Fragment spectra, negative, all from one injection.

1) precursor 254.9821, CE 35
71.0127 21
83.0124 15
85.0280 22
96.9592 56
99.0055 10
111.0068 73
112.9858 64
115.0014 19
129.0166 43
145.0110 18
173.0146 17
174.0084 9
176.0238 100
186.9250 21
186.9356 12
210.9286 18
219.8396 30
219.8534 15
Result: Ion formula probably C6H7O9S-. Some main peaks are unassigned, so the spectrum may be mixed.

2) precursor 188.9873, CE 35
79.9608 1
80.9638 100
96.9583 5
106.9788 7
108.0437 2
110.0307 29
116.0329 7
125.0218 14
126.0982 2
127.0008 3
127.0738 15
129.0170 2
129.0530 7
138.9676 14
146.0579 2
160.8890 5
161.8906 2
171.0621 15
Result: Ion C6H5O5S-, likely [M-H]- of C6H6O5S; structure open.

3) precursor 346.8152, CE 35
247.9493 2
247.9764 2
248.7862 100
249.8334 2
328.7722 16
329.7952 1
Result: Likely inorganic or metal-containing ion. Confidence 0.65.

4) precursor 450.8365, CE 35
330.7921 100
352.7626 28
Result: Likely inorganic or metal-containing ion. A better scan would help confirm this. Confidence 0.78.

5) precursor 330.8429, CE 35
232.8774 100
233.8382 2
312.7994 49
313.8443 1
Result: Likely inorganic or metal-containing ion. A better scan would help confirm this. Confidence 0.78.

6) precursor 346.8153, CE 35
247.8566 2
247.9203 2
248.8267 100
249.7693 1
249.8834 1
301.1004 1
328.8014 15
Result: Likely inorganic or metal-containing ion. Confidence 0.65.

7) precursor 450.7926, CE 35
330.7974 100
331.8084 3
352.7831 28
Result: Likely inorganic or metal-containing ion. A better scan would help confirm this. Confidence 0.78.

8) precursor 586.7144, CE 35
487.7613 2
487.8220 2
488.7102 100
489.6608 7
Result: Likely inorganic or metal-containing ion. Confidence 0.65.

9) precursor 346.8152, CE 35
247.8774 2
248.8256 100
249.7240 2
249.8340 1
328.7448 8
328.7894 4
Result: Likely inorganic or metal-containing ion. Confidence 0.65.

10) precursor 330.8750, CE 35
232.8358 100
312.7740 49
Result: Likely inorganic or metal-containing ion. Confidence 0.80.

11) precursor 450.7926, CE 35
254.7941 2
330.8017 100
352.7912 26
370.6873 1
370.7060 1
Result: Likely inorganic or metal-containing ion. Confidence 0.65.

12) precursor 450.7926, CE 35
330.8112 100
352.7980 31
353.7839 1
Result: Likely inorganic or metal-containing ion. A better scan would help confirm this. Confidence 0.78.

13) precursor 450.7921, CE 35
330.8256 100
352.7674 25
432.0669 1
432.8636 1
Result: Likely inorganic or metal-containing ion. Confidence 0.65.

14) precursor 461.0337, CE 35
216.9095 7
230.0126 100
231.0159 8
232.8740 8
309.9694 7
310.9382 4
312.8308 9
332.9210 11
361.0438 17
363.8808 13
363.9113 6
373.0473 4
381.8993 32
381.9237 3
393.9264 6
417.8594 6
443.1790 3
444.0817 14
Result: Likely inorganic or metal-containing ion. Confidence 0.65.

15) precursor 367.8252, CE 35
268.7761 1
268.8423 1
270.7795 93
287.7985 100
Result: Likely inorganic or metal-containing ion. Confidence 0.65.

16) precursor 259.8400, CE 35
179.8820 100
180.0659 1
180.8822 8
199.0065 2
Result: Likely inorganic or metal-containing ion. Confidence 0.80.

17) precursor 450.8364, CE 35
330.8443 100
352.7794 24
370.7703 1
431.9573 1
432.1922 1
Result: Likely inorganic or metal-containing ion. A better scan would help confirm this. Confidence 0.78.

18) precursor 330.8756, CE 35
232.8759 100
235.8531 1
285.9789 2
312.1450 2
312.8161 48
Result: Likely inorganic or metal-containing ion. A better scan would help confirm this. Confidence 0.78.

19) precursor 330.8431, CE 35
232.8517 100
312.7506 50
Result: Likely inorganic or metal-containing ion. Confidence 0.80.

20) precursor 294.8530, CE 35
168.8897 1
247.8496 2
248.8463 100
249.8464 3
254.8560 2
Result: Likely inorganic or metal-containing ion. Confidence 0.80.

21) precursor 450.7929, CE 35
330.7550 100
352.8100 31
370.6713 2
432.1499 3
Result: Likely inorganic or metal-containing ion. Confidence 0.65.

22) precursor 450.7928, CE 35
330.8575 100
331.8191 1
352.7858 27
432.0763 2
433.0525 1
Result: Likely inorganic or metal-containing ion. Confidence 0.65.

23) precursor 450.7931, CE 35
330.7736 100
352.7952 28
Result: Likely inorganic or metal-containing ion. A better scan would help confirm this. Confidence 0.78.

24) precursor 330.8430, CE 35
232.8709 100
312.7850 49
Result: Likely inorganic or metal-containing ion. A better scan would help confirm this. Confidence 0.78.

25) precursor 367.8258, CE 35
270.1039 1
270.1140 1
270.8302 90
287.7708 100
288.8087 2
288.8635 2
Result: Likely inorganic or metal-containing ion. Confidence 0.65.
